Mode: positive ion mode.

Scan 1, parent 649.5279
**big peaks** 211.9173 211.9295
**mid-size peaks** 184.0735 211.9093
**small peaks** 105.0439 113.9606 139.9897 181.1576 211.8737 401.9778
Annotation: Best ion formula, uncertain: C35H74N2O6P+. A better scan would help confirm this. Much of the strong signal is not assigned to this ion. Elutes at 18.5 min.

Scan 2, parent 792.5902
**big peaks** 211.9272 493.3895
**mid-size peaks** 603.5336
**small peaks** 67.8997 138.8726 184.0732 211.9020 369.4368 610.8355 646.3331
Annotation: Best ion formula, uncertain: C46H83NO7P+. Much of the strong signal is not assigned to this ion. Elutes at 19.2 min.

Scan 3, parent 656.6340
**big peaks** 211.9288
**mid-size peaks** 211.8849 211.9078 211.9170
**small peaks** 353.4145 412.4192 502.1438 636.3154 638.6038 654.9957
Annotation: Reads as inorganic or metal-containing ion. Estimated probability 0.65. Elutes at 18.4 min.

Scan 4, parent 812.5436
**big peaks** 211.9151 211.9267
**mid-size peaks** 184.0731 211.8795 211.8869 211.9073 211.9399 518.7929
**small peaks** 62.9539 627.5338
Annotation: Best ion formula, uncertain: C44H79NO10P+. A better scan would help confirm this. Much of the strong signal is not assigned to this ion. Elutes at 18.7 min.

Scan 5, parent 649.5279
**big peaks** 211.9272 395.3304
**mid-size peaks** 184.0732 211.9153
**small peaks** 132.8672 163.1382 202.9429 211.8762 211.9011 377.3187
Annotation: Best ion formula, uncertain: C35H74N2O6P+. Elutes at 18.9 min.

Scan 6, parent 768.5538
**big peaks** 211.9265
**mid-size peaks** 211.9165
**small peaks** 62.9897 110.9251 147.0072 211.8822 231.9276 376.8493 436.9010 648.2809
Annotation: Best ion formula, uncertain: C43H79NO8P+. Much of the strong signal is not assigned to this ion. Elutes at 18.5 min.

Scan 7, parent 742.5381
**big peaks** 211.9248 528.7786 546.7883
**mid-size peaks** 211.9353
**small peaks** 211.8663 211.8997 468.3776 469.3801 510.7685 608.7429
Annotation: Best ion formula, uncertain: C41H77NO8P+. The call may need more than this one scan. Much of the strong signal is not assigned to this ion. Elutes at 18.8 min.

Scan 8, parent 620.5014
**big peaks** 69.0704 [C5H9+] 81.0704 [C6H9+] 95.0859 [C7H11+] 109.1015 [C8H13+] 121.1013 [C9H13+] 123.1171 [C9H15+] 522.5240 [C34H68NO2+ loss of H3PO4]
**mid-size peaks** 107.0858 [C8H11+] 135.1168 [C10H15+] 149.1325 [C11H17+]
Annotation: Ion C34H71NO6P+, likely [M+H]+ of C34H70NO6P; structure open. Likely class: Sphingolipids. A better scan would help confirm this. Estimated probability 0.91. Elutes at 18.9 min.

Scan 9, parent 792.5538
**big peaks** 493.3889 [C30H53O5+] 603.5341 [C39H71O4+]
**mid-size peaks** 184.0734 [C5H15NO4P+] 711.6996
**small peaks** 96.9319 208.1374 251.1393 265.2512 552.7003 705.1929
Annotation: Best ion formula, uncertain: C45H79NO8P+. Elutes at 19.0 min.

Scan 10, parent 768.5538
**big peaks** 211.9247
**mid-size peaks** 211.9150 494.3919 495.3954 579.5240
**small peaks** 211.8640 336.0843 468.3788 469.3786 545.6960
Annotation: Best ion formula, uncertain: C43H79NO8P+. Much of the strong signal is not assigned to this ion. Elutes at 18.9 min.

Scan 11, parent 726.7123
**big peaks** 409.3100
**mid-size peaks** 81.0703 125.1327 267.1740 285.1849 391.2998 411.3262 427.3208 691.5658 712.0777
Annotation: Fragments with one fitting formula: 125.1327 C9H17+, 81.0703 C6H9+. Elutes at 18.6 min.

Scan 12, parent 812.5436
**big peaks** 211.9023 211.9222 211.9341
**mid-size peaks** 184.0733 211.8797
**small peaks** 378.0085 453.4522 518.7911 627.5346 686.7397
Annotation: Best ion formula, uncertain: C44H79NO10P+. Much of the strong signal is not assigned to this ion. Elutes at 19.6 min.

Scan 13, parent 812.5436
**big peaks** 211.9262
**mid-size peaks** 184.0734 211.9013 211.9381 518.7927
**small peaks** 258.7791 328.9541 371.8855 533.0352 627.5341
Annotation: Best ion formula, uncertain: C44H79NO10P+. Much of the strong signal is not assigned to this ion. Elutes at 19.1 min.

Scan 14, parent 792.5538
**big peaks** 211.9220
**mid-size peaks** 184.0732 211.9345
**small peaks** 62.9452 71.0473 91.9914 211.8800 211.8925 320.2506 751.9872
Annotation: Best ion formula, uncertain: C45H79NO8P+. Much of the strong signal is not assigned to this ion. Elutes at 18.4 min.

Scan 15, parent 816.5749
**big peaks** 184.0732 [C5H15NO4P+]
**mid-size peaks** 185.0767 211.9220
**small peaks** 211.8996 211.9343
Annotation: A weak lead: PC 36:3;O2, C44H82NO10P, [M+H]+. Estimated probability 0.64. Elutes at 19.0 min.

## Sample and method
Species: Saccharomyces cerevisiae
Instrument: Q Exactive
Method: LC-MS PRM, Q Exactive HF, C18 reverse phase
Material: yeast lipid extract spiked with target lipid standards
Study: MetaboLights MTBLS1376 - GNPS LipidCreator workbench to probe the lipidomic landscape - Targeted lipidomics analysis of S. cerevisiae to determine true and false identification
